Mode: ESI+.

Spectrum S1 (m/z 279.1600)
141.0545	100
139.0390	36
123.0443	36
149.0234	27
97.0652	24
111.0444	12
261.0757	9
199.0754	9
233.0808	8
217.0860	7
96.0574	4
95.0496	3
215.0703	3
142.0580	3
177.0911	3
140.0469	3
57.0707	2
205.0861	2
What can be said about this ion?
Main product ions: 141.0545 C7H9O3+, 139.0390 C7H7O3+, 123.0443 C7H7O2+. Ion C16H23O4+, likely [M+H]+ of C16H22O4; structure open. Retention time: 30.6 min.
Ranked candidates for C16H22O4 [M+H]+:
  0.10 Dibutyl terephthalate, CCCCOC(=O)c1ccc(C(=O)OCCCC)cc1
  0.04 dibutyl benzene-1,3-dicarboxylate, CCCCOC(=O)c1cccc(C(=O)OCCCC)c1
  0.86 not listed

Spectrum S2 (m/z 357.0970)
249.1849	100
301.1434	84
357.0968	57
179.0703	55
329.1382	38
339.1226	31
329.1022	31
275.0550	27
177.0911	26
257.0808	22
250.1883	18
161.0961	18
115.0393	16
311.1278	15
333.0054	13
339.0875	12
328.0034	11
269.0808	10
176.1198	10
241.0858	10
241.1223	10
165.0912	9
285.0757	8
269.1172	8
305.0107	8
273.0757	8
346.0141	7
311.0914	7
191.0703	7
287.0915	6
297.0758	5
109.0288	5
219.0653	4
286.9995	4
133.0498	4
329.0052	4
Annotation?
Neutral losses: H2O to 339.0875, CO to 329.1022. Ion C19H17O7+, likely [M+H]+ of C19H16O7; structure open. Some main peaks are unassigned, so the spectrum may be mixed. Retention time: 30.6 min.

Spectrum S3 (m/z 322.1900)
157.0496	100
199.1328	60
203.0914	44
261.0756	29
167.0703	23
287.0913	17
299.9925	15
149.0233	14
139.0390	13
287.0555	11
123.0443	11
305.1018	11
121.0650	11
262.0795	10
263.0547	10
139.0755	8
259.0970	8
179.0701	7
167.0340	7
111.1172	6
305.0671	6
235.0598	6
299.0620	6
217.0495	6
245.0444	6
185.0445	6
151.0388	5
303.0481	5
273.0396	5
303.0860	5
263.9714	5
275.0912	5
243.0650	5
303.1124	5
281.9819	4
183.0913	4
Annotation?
Low-mass fragments fit 121.0650 C8H9O+, 111.1172 C8H15+. Retention time: 30.6 min.

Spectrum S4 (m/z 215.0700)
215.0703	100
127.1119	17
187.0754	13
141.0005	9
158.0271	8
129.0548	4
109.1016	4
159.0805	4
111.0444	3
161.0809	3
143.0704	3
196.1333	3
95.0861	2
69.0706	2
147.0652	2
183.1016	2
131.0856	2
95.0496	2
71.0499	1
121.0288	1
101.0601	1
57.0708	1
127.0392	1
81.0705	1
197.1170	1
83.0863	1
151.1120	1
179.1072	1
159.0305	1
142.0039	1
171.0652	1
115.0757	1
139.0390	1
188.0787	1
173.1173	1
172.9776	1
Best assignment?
Neutral losses: CO to 187.0754. Tentative composition C13H11O3+. Another ion of the same compound would help confirm this. Retention time: 30.7 min.

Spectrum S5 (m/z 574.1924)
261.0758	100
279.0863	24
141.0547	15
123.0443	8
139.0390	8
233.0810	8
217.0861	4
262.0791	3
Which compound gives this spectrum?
Tentative formulas, best first: C28H32NO12+ (score 0.85, explains 100%). Under C28H32NO12+: assigned ions: 279.0863 C14H15O6+, 261.0758 C14H13O5+. Retention time: 30.7 min.

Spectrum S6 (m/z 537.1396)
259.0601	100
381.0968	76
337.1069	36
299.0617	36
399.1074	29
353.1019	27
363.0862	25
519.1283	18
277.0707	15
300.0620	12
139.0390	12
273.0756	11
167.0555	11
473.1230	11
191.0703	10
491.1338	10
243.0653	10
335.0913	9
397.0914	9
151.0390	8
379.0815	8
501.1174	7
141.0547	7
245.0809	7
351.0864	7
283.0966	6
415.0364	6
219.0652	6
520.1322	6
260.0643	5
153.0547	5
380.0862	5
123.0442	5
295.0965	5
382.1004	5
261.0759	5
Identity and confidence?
Neutral losses: CH2O2 to 491.1338. Main product ions: 381.0968 C21H17O7+, 337.1069 C20H17O5+, 299.0617 C9H15O11+, 259.0601 C14H11O5+. Ion C28H25O11+, likely [M+H]+ of C28H24O11; structure open. Retention time: 30.8 min.

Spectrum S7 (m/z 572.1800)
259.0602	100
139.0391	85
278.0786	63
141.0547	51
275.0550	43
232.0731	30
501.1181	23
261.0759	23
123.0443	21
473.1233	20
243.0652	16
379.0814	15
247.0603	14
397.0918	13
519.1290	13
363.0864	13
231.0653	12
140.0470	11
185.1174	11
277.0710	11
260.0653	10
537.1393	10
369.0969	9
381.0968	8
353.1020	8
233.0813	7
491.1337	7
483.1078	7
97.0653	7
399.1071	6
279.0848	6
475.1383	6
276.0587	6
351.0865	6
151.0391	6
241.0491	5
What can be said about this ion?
Low-mass fragments fit 123.0443 C7H7O2+, 97.0653 C6H9O+. Tentative formulas, best first: C28H31ClN3O8+ (score 0.10, explains 96%). Retention time: 30.8 min.

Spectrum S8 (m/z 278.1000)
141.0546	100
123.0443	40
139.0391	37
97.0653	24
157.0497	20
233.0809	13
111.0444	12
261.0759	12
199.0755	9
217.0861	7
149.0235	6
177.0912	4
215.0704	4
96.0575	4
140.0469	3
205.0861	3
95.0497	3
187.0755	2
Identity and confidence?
Low-mass fragments fit 123.0443 C7H7O2+, 111.0444 C6H7O2+, 97.0653 C6H9O+. Tentative formulas, best first: C12H17NNaO5+ (score 0.12, explains 74%). Retention time: 30.8 min.

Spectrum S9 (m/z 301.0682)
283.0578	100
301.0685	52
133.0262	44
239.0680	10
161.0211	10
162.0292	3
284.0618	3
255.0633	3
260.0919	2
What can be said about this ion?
Neutral losses: H2O to 283.0578. Ion C14H14NaO6+, likely [M+Na]+ of C14H14O6; structure open. Retention time: 30.9 min.

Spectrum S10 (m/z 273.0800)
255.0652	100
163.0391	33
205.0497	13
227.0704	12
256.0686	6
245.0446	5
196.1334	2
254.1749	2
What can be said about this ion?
Likely calcium adduct ion: CaC14H17O3+. Retention time: 30.9 min.

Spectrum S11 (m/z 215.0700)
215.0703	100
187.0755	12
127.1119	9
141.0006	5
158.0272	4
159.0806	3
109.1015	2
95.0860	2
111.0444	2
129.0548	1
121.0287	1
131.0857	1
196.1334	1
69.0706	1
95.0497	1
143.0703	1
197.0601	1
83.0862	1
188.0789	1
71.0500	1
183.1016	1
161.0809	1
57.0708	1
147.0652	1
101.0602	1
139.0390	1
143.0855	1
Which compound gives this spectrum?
Neutral losses: CO to 187.0755. Tentative composition C13H11O3+. Another ion of the same compound would help confirm this. Retention time: 31.0 min.

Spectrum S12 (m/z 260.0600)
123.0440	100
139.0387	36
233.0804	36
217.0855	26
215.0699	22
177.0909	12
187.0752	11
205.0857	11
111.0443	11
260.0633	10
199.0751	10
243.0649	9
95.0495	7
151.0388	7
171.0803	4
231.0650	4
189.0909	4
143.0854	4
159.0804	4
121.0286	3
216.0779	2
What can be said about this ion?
Low-mass fragments fit 111.0443 C6H7O2+, 95.0495 C6H7O+. Retention time: 31.1 min.

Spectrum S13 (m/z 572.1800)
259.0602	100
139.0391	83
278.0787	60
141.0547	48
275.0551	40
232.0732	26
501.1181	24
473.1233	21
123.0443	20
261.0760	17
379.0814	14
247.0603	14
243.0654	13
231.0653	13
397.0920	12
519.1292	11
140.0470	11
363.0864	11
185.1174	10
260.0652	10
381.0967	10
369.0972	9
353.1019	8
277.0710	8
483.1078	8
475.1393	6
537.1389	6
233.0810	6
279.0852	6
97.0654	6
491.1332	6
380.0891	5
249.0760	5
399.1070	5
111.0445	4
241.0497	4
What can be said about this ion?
Low-mass fragments fit 123.0443 C7H7O2+, 97.0654 C6H9O+. Retention time: 31.1 min.

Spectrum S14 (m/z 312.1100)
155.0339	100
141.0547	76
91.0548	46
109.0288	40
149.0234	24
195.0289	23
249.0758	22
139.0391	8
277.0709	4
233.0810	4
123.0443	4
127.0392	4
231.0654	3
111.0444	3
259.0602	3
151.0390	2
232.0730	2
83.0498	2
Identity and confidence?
Low-mass fragments fit 109.0288 C6H5O2+, 91.0548 C7H7+. Possible markers: 91.0548 (benzyl or tropylium). Tentative formulas, best first: C11H22NO7S+ (score 0.08, explains 69%). Retention time: 31.1 min.

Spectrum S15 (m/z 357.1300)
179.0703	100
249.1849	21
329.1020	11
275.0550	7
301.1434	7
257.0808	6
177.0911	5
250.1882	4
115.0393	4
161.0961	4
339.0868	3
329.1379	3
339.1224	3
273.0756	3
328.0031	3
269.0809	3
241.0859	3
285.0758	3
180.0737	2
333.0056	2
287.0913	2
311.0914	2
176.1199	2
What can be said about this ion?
Possibly a dimer of the ion at 179.0703. Tentative formulas, best first: C18H22NaO6+ (score 0.17, explains 74%). Retention time: 31.1 min.

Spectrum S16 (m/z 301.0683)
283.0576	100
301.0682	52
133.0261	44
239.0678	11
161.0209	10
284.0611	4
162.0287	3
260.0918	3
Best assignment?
Neutral losses: H2O to 283.0576. Ion C14H14NaO6+, likely [M+Na]+ of C14H14O6; structure open. Retention time: 31.1 min.

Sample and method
Species: Aspergillus nidulans
Acquired on: Q Exactive
Preparation in this study: Organic solvent extracts of fungal cultures analysed by LC-MS/MS on a Q Exactive.
Extract: organic solvent extract
Genotype: rpdA knockdown
Strain: FGSC A4
Title: Effect of HDAC inhibition on metabolome of Aspergillus nidulans and discovery of many aspercryptins
Repository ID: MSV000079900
